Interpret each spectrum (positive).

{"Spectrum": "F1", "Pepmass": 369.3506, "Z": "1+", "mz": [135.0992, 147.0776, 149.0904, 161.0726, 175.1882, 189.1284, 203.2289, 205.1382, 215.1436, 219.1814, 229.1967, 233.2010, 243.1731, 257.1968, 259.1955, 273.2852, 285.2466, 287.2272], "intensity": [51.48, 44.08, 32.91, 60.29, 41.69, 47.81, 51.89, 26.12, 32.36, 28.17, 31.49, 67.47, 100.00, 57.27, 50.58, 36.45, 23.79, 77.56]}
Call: Ion formula C27H45+; adduct and structure open. This scan alone may not settle the call. Much of the strong signal is not assigned to this ion. RT = 1906 s

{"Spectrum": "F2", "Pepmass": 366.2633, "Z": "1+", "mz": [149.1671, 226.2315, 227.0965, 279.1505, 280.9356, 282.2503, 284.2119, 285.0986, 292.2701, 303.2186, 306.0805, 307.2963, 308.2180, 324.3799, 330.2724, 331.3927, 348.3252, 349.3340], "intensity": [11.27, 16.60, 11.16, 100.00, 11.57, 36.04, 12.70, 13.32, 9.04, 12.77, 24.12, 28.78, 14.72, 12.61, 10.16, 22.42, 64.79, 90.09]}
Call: Tentative composition C21H36NO4+. This scan alone may not settle the call. Much of the strong signal is not assigned to this ion. RT = 1890 s

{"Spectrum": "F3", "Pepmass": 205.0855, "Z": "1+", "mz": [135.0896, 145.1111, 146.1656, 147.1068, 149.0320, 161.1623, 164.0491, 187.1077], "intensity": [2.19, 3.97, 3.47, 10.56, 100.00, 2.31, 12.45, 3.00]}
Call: Tentative composition C12H13O3+. This scan alone may not settle the call. Much of the strong signal is not assigned to this ion. RT = 1855 s

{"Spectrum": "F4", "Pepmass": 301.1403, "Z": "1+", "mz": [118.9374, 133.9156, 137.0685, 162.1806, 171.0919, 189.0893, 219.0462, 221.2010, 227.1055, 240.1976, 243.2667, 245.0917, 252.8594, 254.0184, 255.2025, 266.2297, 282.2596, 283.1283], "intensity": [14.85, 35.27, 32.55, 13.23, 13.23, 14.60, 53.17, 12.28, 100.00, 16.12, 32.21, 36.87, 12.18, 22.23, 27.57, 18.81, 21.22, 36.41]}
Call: Tentative composition C16H22NaO4+. This scan alone may not settle the call. Much of the strong signal is not assigned to this ion. RT = 1911 s

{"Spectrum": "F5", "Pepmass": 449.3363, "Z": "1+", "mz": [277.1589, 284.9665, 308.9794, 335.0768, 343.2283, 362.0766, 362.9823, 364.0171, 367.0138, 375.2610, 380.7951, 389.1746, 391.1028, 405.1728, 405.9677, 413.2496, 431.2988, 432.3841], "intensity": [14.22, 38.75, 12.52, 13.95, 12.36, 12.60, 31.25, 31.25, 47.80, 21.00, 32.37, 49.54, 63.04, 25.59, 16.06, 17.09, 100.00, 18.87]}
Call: Tentative composition C26H45N2O4+. This scan alone may not settle the call. Much of the strong signal is not assigned to this ion. RT = 1856 s

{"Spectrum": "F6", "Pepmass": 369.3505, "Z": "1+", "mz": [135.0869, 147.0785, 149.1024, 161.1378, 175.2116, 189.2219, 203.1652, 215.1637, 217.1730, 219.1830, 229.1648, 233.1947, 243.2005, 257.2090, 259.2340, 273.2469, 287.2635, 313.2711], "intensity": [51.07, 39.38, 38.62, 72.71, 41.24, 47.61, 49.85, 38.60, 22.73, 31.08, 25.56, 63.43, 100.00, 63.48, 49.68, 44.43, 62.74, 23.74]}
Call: Ion formula C27H45+; adduct and structure open. This scan alone may not settle the call. Much of the strong signal is not assigned to this ion. RT = 1805 s

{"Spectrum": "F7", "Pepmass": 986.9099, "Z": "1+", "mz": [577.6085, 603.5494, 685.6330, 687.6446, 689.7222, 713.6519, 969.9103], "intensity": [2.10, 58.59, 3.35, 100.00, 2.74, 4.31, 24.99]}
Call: Ion formula C63H120NO6+; adduct and structure open. This scan alone may not settle the call. RT = 1791 s

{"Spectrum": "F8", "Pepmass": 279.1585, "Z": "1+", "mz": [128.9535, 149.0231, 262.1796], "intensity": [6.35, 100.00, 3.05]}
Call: Ion C16H23O4+, likely [M+H]+ of C16H22O4; structure open. RT = 1911 s.
Possible structures for C16H22O4 [M+H]+ (probability): Dibutyl phthalate, CCCCOC(=O)c1ccccc1C(=O)OCCCC, p=0.30; Diisobutyl phthalate, CC(C)COC(=O)c1ccccc1C(=O)OCC(C)C, p=0.11; MEHP, CCCCC(CC)COC(=O)c1ccccc1C(=O)O, p=0.07; Octyl hydrogen phthalate, CCCCCCCCOC(=O)c1ccccc1C(=O)O, p=0.05; not listed, p=0.47
Peak formulas, by exact mass: 149.0231 = C8H5O3+ loss of C8H18O

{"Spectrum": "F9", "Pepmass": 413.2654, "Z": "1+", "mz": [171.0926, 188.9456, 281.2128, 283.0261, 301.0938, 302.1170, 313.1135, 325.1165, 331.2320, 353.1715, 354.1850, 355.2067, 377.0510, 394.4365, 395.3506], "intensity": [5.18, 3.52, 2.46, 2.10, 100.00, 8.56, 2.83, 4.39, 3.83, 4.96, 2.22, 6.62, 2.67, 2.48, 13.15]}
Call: Tentative composition C24H38NaO4+. This scan alone may not settle the call. Much of the strong signal is not assigned to this ion. RT = 1814 s

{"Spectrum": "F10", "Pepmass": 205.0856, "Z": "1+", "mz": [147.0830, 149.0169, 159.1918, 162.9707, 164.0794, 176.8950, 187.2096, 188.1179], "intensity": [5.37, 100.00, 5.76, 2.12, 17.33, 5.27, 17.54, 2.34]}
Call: Tentative composition C12H13O3+. This scan alone may not settle the call. Much of the strong signal is not assigned to this ion. RT = 1829 s

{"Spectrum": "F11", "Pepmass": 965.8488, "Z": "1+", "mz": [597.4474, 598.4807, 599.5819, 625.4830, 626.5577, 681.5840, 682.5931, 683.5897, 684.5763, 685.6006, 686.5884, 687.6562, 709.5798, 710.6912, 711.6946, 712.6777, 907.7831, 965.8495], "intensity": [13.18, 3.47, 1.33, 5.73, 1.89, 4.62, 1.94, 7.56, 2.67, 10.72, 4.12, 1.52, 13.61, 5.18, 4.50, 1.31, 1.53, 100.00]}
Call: Tentative composition C63H113O6+. This scan alone may not settle the call. RT = 1811 s

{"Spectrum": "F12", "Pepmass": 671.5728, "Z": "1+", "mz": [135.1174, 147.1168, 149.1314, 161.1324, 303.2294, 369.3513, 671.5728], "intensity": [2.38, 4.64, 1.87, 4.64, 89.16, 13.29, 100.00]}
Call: A weak lead: CE 18:2, C45H76O2, [M+Na]+. RT = 1834 s.
Peak formulas, by exact mass: 671.5728 = precursor; 369.3513 = C27H45+; 303.2294 = C18H32NaO2+; 161.1324 = C12H17+; 147.1168 = C11H15+

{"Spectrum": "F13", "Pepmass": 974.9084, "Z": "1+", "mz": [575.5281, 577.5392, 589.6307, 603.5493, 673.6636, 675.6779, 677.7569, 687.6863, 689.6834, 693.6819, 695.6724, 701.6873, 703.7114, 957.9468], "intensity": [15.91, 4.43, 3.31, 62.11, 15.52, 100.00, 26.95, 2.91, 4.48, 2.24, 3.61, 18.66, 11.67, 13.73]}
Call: Tentative composition C62H120NO6+. RT = 1826 s

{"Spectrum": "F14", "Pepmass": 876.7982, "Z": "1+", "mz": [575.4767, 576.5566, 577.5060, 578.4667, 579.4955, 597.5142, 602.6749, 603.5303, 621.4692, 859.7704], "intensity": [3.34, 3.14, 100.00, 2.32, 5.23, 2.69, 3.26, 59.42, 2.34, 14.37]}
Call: Ion formula C55H106NO6+; adduct and structure open. Likely class: Glycerolipids. This scan alone may not settle the call. RT = 1784 s.
Peak formulas, by exact mass: 579.4955 = C36H67O5+; 577.5060 = C36H67NO4+•

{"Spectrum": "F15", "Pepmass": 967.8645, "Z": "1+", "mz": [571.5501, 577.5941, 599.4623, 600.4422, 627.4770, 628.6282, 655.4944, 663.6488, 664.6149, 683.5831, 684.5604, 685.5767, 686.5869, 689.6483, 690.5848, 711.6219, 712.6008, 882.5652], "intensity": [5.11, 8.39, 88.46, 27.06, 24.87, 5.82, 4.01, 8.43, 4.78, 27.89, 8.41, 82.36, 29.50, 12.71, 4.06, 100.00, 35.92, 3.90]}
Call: Tentative composition C63H115O6+. This scan alone may not settle the call. RT = 1853 s

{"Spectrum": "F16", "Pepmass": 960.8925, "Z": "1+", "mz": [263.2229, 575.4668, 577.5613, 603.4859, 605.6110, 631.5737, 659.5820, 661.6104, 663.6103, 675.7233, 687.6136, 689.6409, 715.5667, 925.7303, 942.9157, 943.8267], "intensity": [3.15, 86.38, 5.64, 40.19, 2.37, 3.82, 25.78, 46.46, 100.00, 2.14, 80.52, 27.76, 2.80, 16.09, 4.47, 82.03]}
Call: Tentative composition C61H118NO6+. RT = 1809 s

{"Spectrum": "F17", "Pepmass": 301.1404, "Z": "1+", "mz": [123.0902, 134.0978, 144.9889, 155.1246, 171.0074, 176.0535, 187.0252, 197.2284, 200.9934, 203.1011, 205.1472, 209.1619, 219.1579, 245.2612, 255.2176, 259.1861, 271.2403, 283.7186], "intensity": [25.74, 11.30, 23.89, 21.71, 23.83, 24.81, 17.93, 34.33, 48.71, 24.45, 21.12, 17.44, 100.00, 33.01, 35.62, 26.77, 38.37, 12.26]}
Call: Tentative composition C16H22NaO4+. This scan alone may not settle the call. Much of the strong signal is not assigned to this ion. RT = 1949 s

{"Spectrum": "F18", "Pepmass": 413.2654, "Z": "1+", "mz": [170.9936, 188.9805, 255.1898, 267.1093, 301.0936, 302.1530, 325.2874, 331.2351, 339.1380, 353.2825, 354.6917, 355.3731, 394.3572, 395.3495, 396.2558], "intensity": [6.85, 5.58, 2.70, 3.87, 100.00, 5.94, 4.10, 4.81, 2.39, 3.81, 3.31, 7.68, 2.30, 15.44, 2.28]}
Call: Tentative composition C24H38NaO4+. Another ion of the same compound would help confirm this. Much of the strong signal is not assigned to this ion. RT = 1907 s

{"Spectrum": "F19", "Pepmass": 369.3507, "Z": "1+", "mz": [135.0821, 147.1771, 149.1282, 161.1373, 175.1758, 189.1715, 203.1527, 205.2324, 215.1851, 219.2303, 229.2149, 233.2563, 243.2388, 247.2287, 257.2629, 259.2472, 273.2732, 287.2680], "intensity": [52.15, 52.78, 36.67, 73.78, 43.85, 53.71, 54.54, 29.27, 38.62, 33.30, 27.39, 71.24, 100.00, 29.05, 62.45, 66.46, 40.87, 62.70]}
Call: Ion formula C27H45+; adduct and structure open. This scan alone may not settle the call. Much of the strong signal is not assigned to this ion. RT = 1850 s

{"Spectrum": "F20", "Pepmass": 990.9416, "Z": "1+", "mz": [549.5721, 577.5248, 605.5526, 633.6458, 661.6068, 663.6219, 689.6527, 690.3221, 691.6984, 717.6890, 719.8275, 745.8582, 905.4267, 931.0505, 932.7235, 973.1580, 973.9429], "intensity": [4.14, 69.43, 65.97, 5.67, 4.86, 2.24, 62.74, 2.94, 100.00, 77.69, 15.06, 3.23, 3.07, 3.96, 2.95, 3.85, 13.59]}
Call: Ion formula C63H124NO6+; adduct and structure open. This scan alone may not settle the call. RT = 1909 s

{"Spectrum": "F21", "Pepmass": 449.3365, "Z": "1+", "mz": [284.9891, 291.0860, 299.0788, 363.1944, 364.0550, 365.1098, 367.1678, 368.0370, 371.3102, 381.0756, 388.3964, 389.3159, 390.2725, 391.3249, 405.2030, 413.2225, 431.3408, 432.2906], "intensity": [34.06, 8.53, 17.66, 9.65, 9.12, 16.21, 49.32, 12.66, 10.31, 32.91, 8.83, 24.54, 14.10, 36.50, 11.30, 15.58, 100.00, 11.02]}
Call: Tentative composition C26H45N2O4+. This scan alone may not settle the call. Much of the strong signal is not assigned to this ion. RT = 1813 s

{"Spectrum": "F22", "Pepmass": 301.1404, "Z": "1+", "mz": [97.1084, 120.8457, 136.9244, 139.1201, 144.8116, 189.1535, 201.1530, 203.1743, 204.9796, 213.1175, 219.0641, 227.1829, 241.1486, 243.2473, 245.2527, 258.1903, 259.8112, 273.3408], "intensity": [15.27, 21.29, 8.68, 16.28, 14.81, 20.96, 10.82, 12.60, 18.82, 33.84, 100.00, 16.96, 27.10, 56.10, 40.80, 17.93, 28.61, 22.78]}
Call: Tentative composition C16H22NaO4+. Much of the strong signal is not assigned to this ion. RT = 1873 s

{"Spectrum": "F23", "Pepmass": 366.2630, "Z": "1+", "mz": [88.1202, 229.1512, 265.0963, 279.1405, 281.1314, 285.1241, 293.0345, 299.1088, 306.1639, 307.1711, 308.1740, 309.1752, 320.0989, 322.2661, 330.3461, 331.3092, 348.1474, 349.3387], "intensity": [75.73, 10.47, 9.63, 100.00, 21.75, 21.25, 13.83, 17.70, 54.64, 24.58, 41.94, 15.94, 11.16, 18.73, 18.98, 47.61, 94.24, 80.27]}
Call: Tentative composition C21H36NO4+. Much of the strong signal is not assigned to this ion. RT = 1919 s

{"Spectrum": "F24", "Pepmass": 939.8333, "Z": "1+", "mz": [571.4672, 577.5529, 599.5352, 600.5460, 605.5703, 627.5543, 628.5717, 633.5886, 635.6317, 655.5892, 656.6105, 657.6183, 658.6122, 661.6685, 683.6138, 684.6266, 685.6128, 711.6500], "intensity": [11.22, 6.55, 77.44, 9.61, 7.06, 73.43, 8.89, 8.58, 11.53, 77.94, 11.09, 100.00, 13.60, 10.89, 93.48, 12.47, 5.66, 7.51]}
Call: Tentative composition C61H111O6+. This scan alone may not settle the call. RT = 1800 s

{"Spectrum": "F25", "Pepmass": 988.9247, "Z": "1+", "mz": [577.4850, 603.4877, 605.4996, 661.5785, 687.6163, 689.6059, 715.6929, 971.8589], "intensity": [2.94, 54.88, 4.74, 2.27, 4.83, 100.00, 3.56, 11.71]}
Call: Tentative composition C63H122NO6+. RT = 1844 s.
Peak formulas, by exact mass: 689.6059 = C44H81O5+

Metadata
Sample origin: Homo sapiens
Acquired on: LTQ Velos ETD
Method: LC-MS/MS lipidomics, positive mode
Material: blood plasma
Clinical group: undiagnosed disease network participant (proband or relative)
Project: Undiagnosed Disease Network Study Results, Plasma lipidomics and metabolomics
